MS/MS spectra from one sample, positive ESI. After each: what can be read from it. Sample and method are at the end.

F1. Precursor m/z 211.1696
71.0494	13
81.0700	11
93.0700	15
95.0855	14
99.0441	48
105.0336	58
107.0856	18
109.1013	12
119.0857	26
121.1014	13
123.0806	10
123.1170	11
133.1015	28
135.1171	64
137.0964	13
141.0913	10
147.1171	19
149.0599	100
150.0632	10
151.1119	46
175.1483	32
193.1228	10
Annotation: C13H23O2+; most likely C13H22O2 as [M+H]+. No structure assigned. Retention time: 3.7 min.
Assigned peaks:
- m/z 71.0494 C4H7O+
- m/z 81.0700 C6H9+
- m/z 93.0700 C7H9+
- m/z 95.0855 C7H11+
- m/z 99.0441 C5H7O2+
- m/z 107.0856 C8H11+
- m/z 109.1013 C8H13+
- m/z 121.1014 C9H13+ loss of C4H10O2
- m/z 123.0806 C8H11O+ loss of C5H12O
- m/z 123.1170 C9H15+ loss of C4H8O2
- m/z 133.1015 C10H13+ loss of C3H10O2
- m/z 135.1171 C10H15+ loss of C3H8O2
- m/z 137.0964 C9H13O+ loss of C4H10O
- m/z 141.0913 C8H13O2+ loss of C5H10
- m/z 147.1171 C11H15+ loss of C2H8O2
- m/z 151.1119 C10H15O+ loss of C3H8O
- m/z 175.1483 C13H19+ loss of 2 H2O

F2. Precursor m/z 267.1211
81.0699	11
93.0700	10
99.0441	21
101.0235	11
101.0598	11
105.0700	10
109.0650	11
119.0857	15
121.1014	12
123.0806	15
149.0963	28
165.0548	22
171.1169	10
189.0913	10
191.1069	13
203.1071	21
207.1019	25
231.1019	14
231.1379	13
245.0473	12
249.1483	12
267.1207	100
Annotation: C12H20NaO5+; most likely C12H20O5 as [M+Na]+. No structure assigned. A better scan would help confirm this. Retention time: 3.3 min.
Assigned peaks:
- m/z 81.0699 C6H9+
- m/z 93.0700 C7H9+
- m/z 99.0441 C5H7O2+
- m/z 101.0235 C4H5O3+
- m/z 101.0598 C5H9O2+
- m/z 105.0700 C8H9+
- m/z 109.0650 C7H9O+
- m/z 119.0857 C9H11+
- m/z 121.1014 C9H13+
- m/z 123.0806 C8H11O+
- m/z 149.0963 C10H13O+
- m/z 165.0548 C9H9O3+
- m/z 189.0913 C12H13O2+ loss of H7NaO3
- m/z 191.1069 C12H15O2+ loss of H5NaO3
- m/z 207.1019 C12H15O3+ loss of H5NaO2
- m/z 267.1207 C12H20NaO5+ (precursor)

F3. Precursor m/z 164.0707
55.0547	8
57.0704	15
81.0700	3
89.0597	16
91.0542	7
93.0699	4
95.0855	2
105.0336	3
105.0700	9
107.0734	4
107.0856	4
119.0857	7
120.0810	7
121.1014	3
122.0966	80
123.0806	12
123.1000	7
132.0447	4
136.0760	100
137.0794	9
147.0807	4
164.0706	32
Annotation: Ion formula C9H10NO2+; adduct and structure open. Retention time: 3.1 min.

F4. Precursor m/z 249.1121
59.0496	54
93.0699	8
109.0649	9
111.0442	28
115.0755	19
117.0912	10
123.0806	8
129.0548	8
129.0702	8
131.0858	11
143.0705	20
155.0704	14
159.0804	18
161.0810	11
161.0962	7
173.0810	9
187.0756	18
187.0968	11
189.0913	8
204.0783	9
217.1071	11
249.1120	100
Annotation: Ion formula C14H17O4+; adduct and structure open. A better scan would help confirm this. Retention time: 2.9 min.
Assigned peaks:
- m/z 59.0496 C3H7O+
- m/z 93.0699 C7H9+
- m/z 109.0649 C7H9O+
- m/z 111.0442 C6H7O2+
- m/z 115.0755 C6H11O2+
- m/z 117.0912 C6H13O2+
- m/z 123.0806 C8H11O+
- m/z 129.0548 C6H9O3+
- m/z 129.0702 C10H9+
- m/z 131.0858 C10H11+
- m/z 143.0705 C7H11O3+
- m/z 155.0704 C8H11O3+ loss of C6H6O
- m/z 159.0804 C11H11O+ loss of C3H6O3
- m/z 161.0810 C7H13O4+ loss of C7H4
- m/z 161.0962 C11H13O+ loss of C3H4O3
- m/z 173.0810 C8H13O4+ loss of C6H4
- m/z 187.0756 C12H11O2+ loss of C2H6O2
- m/z 189.0913 C12H13O2+ loss of C2H4O2
- m/z 204.0783 C12H12O3+•
- m/z 249.1120 C14H17O4+ (precursor)

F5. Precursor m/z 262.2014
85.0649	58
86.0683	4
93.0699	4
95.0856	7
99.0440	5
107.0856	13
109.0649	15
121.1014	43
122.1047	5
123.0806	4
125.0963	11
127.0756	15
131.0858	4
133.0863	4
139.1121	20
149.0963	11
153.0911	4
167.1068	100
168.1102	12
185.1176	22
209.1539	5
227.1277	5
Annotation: C13H28NO4+; most likely C13H24O4 as [M+NH4]+. No structure assigned. Retention time: 2.6 min.
Assigned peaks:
- m/z 85.0649 C5H9O+
- m/z 93.0699 C7H9+
- m/z 95.0856 C7H11+
- m/z 99.0440 C5H7O2+
- m/z 107.0856 C8H11+
- m/z 109.0649 C7H9O+
- m/z 121.1014 C9H13+
- m/z 125.0963 C8H13O+
- m/z 127.0756 C7H11O2+
- m/z 131.0858 C10H11+
- m/z 139.1121 C9H15O+
- m/z 149.0963 C10H13O+
- m/z 167.1068 C10H15O2+ loss of C3H13NO2
- m/z 185.1176 C10H17O3+ loss of C3H11NO
- m/z 209.1539 C13H21O2+ loss of 2 H2O + NH3

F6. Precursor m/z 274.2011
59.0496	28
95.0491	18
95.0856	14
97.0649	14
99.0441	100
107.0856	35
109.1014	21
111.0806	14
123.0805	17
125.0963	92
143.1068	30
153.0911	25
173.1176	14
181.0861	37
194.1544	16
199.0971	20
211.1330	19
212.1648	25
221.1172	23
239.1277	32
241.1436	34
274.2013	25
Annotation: Tentative composition C14H28NO4+. Retention time: 2.7 min.
Assigned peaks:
- m/z 59.0496 C3H7O+
- m/z 95.0491 C6H7O+
- m/z 95.0856 C7H11+
- m/z 97.0649 C6H9O+
- m/z 99.0441 C5H7O2+
- m/z 107.0856 C8H11+
- m/z 109.1014 C8H13+
- m/z 111.0806 C7H11O+
- m/z 123.0805 C8H11O+
- m/z 125.0963 C8H13O+
- m/z 143.1068 C8H15O2+
- m/z 173.1176 C9H17O3+
- m/z 194.1544 C12H20NO+ loss of C2H8O3
- m/z 211.1330 C12H19O3+ loss of C2H9NO
- m/z 212.1648 C12H22NO2+ loss of C2H6O2
- m/z 274.2013 C14H28NO4+ (precursor)

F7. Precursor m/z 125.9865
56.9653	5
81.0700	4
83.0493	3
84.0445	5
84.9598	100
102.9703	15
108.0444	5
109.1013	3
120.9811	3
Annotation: Probably not a sample metabolite as such: calcium adduct ion, CaC3H4NO2+. Retention time: 3.5 min.

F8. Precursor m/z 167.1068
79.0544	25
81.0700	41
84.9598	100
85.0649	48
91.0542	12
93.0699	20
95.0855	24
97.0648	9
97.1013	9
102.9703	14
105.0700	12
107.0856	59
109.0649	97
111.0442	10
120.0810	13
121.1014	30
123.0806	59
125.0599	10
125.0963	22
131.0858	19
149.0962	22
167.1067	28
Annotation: Mass differences fit H2O to 149.0962, C2H2O to 125.0963, CH2O2 to 121.1014, C2H4O2 to 107.0856. Small ions: 149.0962 C10H13O+, 125.0963 C8H13O+, 125.0599 C7H9O2+, 123.0806 C8H11O+, 121.1014 C9H13+, 120.0810 C8H10N+, 111.0442 C6H7O2+, 109.0649 C7H9O+, 107.0856 C8H11+, 105.0700 C8H9+, 97.1013 C7H13+, 97.0648 C6H9O+, 95.0855 C7H11+, 93.0699 C7H9+, 91.0542 C7H7+, 85.0649 C5H9O+, 81.0700 C6H9+, 79.0544 C6H7+. Formula: undetermined. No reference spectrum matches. Retention time: 2.5 min.

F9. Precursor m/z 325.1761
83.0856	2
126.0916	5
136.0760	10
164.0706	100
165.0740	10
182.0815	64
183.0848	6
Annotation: Tentative composition C16H25N2O5+. This ion alone may not settle the call. Retention time: 2.9 min.
Assigned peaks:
- m/z 126.0916 C7H12NO+
- m/z 136.0760 C8H10NO+
- m/z 164.0706 C9H10NO2+
- m/z 182.0815 C9H12NO3+

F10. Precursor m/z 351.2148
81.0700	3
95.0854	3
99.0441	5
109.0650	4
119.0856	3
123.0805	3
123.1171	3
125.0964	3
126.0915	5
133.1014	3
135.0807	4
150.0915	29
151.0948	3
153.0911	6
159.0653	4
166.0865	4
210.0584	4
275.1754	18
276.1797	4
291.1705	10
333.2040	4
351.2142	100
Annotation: Mass differences fit H2O to 333.2040. Small ions: 150.0915 C9H12NO+, 135.0807 C9H11O+, 133.1014 C10H13+, 126.0915 C7H12NO+, 125.0964 C8H13O+, 123.1171 C9H15+, 123.0805 C8H11O+, 119.0856 C9H11+, 109.0650 C7H9O+, 99.0441 C5H7O2+, 95.0854 C7H11+, 81.0700 C6H9+. Formula: undetermined. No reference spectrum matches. Retention time: 3.5 min.

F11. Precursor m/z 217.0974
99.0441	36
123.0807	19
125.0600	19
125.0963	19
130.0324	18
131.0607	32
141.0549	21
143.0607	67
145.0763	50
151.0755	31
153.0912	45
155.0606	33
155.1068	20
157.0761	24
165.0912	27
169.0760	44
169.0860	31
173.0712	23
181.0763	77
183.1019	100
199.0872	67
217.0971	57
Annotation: C12H13N2O2+; most likely C12H12N2O2 as [M+H]+. No structure assigned. Retention time: 2.5 min.
Chance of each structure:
- 2-(2',3',4'-trihydroxybutyl)quinoxaline, OCC(O)C(O)Cc1cnc2ccccc2n1 as [M+H-H2O]+ (5%)
- 4-quinoxalin-2-ylbut-3-ene-1,2-diol, OCC(O)C=Cc1cnc2ccccc2n1 as [M+H]+ (5%)
- something else (90%)
Assigned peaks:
- m/z 99.0441 C5H7O2+
- m/z 123.0807 C8H11O+ loss of C4H2N2O
- m/z 125.0600 C7H9O2+ loss of C5H4N2
- m/z 131.0607 C8H7N2+ loss of C4H6O2
- m/z 143.0607 C9H7N2+ loss of C3H6O2
- m/z 145.0763 C9H9N2+ loss of C3H4O2
- m/z 151.0755 C9H11O2+ loss of C3H2N2
- m/z 155.0606 C10H7N2+ loss of C2H6O2
- m/z 157.0761 C10H9N2+ loss of C2H4O2
- m/z 169.0760 C11H9N2+ loss of CH4O2
- m/z 173.0712 C10H9N2O+ loss of C2H4O
- m/z 181.0763 C12H9N2+ loss of 2 H2O
- m/z 199.0872 C12H11N2O+ loss of H2O
- m/z 217.0971 C12H13N2O2+ (precursor)

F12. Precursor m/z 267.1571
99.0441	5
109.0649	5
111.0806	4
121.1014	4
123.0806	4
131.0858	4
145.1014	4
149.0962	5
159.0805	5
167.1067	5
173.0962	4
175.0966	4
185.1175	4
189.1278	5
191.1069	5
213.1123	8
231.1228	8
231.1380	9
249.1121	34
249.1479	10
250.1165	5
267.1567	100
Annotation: Tentative composition C13H24NaO4+. A better scan would help confirm this. Retention time: 2.6 min.

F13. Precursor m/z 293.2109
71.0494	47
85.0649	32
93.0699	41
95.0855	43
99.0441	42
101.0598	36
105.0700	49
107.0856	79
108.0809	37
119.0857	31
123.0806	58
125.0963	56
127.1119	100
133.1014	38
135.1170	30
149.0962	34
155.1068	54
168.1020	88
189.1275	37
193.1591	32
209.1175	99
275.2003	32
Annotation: C18H29O3+; most likely C18H28O3 as [M+H]+. No structure assigned. Retention time: 3.5 min.
Assigned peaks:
- m/z 71.0494 C4H7O+
- m/z 85.0649 C5H9O+
- m/z 93.0699 C7H9+
- m/z 95.0855 C7H11+
- m/z 99.0441 C5H7O2+
- m/z 101.0598 C5H9O2+
- m/z 105.0700 C8H9+
- m/z 107.0856 C8H11+
- m/z 119.0857 C9H11+
- m/z 123.0806 C8H11O+
- m/z 125.0963 C8H13O+
- m/z 127.1119 C8H15O+
- m/z 133.1014 C10H13+
- m/z 135.1170 C10H15+
- m/z 149.0962 C10H13O+
- m/z 155.1068 C9H15O2+
- m/z 189.1275 C13H17O+
- m/z 193.1591 C13H21O+
- m/z 209.1175 C12H17O3+ loss of C6H12
- m/z 275.2003 C18H27O2+ loss of H2O

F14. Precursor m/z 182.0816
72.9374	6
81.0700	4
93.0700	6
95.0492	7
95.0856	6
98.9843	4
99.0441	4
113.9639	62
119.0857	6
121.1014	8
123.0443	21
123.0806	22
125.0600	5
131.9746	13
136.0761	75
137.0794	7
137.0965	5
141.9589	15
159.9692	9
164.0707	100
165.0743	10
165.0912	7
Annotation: C9H12NO3+; most likely C9H11NO3 as [M+H]+. No structure assigned. Retention time: 3.1 min.
Assigned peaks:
- m/z 81.0700 C6H9+
- m/z 93.0700 C7H9+ loss of C2H3NO3
- m/z 95.0492 C6H7O+ loss of C3H5NO2
- m/z 95.0856 C7H11+ loss of C2HNO3
- m/z 123.0443 C7H7O2+ loss of C2H5NO
- m/z 123.0806 C8H11O+ loss of CHNO2
- m/z 125.0600 C7H9O2+ loss of C2H3NO
- m/z 136.0761 C8H10NO+ loss of CH2O2
- m/z 164.0707 C9H10NO2+ loss of H2O

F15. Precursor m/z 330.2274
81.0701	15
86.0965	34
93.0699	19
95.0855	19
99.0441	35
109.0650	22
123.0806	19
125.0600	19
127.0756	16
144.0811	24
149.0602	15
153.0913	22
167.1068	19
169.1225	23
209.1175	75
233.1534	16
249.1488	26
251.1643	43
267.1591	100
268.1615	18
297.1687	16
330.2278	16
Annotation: Tentative composition C17H32NO5+. Retention time: 3.0 min.
Assigned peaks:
- m/z 81.0701 C6H9+
- m/z 93.0699 C7H9+
- m/z 95.0855 C7H11+
- m/z 99.0441 C5H7O2+
- m/z 109.0650 C7H9O+
- m/z 123.0806 C8H11O+
- m/z 125.0600 C7H9O2+
- m/z 127.0756 C7H11O2+
- m/z 149.0602 C9H9O2+
- m/z 153.0913 C9H13O2+
- m/z 167.1068 C10H15O2+
- m/z 169.1225 C10H17O2+
- m/z 233.1534 C15H21O2+ loss of C2H11NO3
- m/z 249.1488 C15H21O3+ loss of C2H11NO2
- m/z 251.1643 C15H23O3+ loss of C2H9NO2
- m/z 267.1591 C15H23O4+ loss of C2H9NO
- m/z 330.2278 C17H32NO5+ (precursor)

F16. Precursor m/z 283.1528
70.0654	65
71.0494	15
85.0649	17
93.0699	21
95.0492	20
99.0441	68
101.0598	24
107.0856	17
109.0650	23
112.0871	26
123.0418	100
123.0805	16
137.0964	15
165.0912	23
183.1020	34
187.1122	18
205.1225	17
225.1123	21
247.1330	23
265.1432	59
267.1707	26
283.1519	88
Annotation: Mass differences fit H2O to 265.1432, 2 H2O to 247.1330. Small ions: 137.0964 C9H13O+, 123.0805 C8H11O+, 112.0871 C5H10N3+, 109.0650 C7H9O+, 107.0856 C8H11+, 101.0598 C5H9O2+, 99.0441 C5H7O2+, 95.0492 C6H7O+, 93.0699 C7H9+, 85.0649 C5H9O+, 71.0494 C4H7O+, 70.0654 C4H8N+. Possible markers: 70.0654 (proline immonium). Formula: undetermined. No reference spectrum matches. Retention time: 2.8 min.

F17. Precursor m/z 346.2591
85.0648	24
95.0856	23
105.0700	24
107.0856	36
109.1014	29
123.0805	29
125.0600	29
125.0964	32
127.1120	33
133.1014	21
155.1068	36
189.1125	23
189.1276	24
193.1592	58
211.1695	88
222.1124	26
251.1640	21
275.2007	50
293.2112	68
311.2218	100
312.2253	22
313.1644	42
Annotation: C18H36NO5+; most likely C18H32O5 as [M+NH4]+. No structure assigned. Retention time: 3.5 min.
Assigned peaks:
- m/z 85.0648 C5H9O+
- m/z 95.0856 C7H11+
- m/z 105.0700 C8H9+
- m/z 107.0856 C8H11+
- m/z 109.1014 C8H13+
- m/z 123.0805 C8H11O+
- m/z 125.0600 C7H9O2+
- m/z 125.0964 C8H13O+
- m/z 127.1120 C8H15O+
- m/z 133.1014 C10H13+
- m/z 155.1068 C9H15O2+
- m/z 189.1125 C9H17O4+
- m/z 189.1276 C13H17O+
- m/z 211.1695 C13H23O2+
- m/z 251.1640 C15H23O3+ loss of C3H13NO2
- m/z 275.2007 C18H27O2+ loss of H9NO3
- m/z 293.2112 C18H29O3+ loss of 2 H2O + NH3
- m/z 311.2218 C18H31O4+ loss of H2O + NH3

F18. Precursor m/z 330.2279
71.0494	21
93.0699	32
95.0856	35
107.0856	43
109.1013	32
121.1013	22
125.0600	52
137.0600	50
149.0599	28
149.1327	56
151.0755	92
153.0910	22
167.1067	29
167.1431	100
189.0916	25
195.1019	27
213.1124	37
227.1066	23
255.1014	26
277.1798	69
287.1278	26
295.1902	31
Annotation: C17H32NO5+; most likely C17H28O5 as [M+NH4]+. No structure assigned. Retention time: 3.2 min.
Assigned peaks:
- m/z 71.0494 C4H7O+
- m/z 93.0699 C7H9+
- m/z 95.0856 C7H11+
- m/z 107.0856 C8H11+
- m/z 109.1013 C8H13+
- m/z 121.1013 C9H13+
- m/z 125.0600 C7H9O2+
- m/z 137.0600 C8H9O2+
- m/z 149.0599 C9H9O2+
- m/z 149.1327 C11H17+
- m/z 151.0755 C9H11O2+
- m/z 153.0910 C9H13O2+
- m/z 167.1067 C10H15O2+
- m/z 167.1431 C11H19O+
- m/z 213.1124 C11H17O4+
- m/z 277.1798 C17H25O3+ loss of 2 H2O + NH3
- m/z 295.1902 C17H27O4+ loss of H2O + NH3

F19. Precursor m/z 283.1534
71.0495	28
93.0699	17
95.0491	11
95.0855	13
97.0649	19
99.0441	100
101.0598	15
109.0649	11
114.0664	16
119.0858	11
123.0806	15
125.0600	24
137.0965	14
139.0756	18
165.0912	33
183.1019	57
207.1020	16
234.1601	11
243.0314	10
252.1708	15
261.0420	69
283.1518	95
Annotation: Mass differences fit C6H10O4 to 137.0965. Small ions: 137.0965 C9H13O+, 125.0600 C7H9O2+, 123.0806 C8H11O+, 119.0858 C9H11+, 114.0664 C4H8N3O+, 109.0649 C7H9O+, 101.0598 C5H9O2+, 99.0441 C5H7O2+, 97.0649 C6H9O+, 95.0855 C7H11+, 93.0699 C7H9+, 71.0495 C4H7O+. Formula: undetermined. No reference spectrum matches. Retention time: 3.0 min.

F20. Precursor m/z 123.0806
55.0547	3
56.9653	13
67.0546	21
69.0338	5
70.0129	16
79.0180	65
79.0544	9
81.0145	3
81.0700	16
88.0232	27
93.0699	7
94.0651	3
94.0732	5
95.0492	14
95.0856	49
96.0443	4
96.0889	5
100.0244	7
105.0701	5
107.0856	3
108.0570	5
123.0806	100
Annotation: C8H11O+; most likely C8H10O as [M+H]+. No structure assigned. Retention time: 2.5 min.
Assigned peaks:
- m/z 55.0547 C4H7+ loss of C4H4O
- m/z 67.0546 C5H7+ loss of C3H4O
- m/z 69.0338 C4H5O+ loss of C4H6
- m/z 79.0180 C5H3O+ loss of C3H8
- m/z 79.0544 C6H7+ loss of C2H4O
- m/z 81.0700 C6H9+ loss of C2H2O
- m/z 93.0699 C7H9+ loss of CH2O
- m/z 95.0492 C6H7O+ loss of C2H4
- m/z 95.0856 C7H11+ loss of CO
- m/z 105.0701 C8H9+ loss of H2O
- m/z 123.0806 C8H11O+ (precursor)

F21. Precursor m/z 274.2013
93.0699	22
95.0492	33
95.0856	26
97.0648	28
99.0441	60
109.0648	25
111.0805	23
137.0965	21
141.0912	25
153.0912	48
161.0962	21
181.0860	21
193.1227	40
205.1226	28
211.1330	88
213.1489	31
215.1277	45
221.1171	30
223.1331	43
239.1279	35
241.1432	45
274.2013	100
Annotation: Tentative composition C14H28NO4+. Retention time: 2.6 min.
Assigned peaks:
- m/z 93.0699 C7H9+
- m/z 95.0492 C6H7O+
- m/z 95.0856 C7H11+
- m/z 97.0648 C6H9O+
- m/z 99.0441 C5H7O2+
- m/z 109.0648 C7H9O+
- m/z 111.0805 C7H11O+
- m/z 137.0965 C9H13O+
- m/z 141.0912 C8H13O2+
- m/z 161.0962 C11H13O+
- m/z 193.1227 C12H17O2+ loss of C2H11NO2
- m/z 211.1330 C12H19O3+ loss of C2H9NO
- m/z 213.1489 C12H21O3+ loss of C2H7NO
- m/z 215.1277 C11H19O4+ loss of C3H9N
- m/z 274.2013 C14H28NO4+ (precursor)

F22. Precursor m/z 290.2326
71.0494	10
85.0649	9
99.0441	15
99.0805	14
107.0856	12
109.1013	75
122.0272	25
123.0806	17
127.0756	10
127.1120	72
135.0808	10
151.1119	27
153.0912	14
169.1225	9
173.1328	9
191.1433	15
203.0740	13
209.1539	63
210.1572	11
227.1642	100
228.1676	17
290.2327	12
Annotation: C15H32NO4+; most likely C15H28O4 as [M+NH4]+. No structure assigned. Retention time: 2.8 min.
Assigned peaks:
- m/z 71.0494 C4H7O+
- m/z 85.0649 C5H9O+
- m/z 99.0441 C5H7O2+
- m/z 99.0805 C6H11O+
- m/z 107.0856 C8H11+
- m/z 109.1013 C8H13+
- m/z 123.0806 C8H11O+
- m/z 127.0756 C7H11O2+
- m/z 127.1120 C8H15O+
- m/z 135.0808 C9H11O+
- m/z 151.1119 C10H15O+
- m/z 153.0912 C9H13O2+
- m/z 173.1328 C13H17+
- m/z 191.1433 C13H19O+ loss of C2H13NO3
- m/z 209.1539 C13H21O2+ loss of C2H11NO2
- m/z 227.1642 C13H23O3+ loss of C2H9NO
- m/z 290.2327 C15H32NO4+ (precursor)

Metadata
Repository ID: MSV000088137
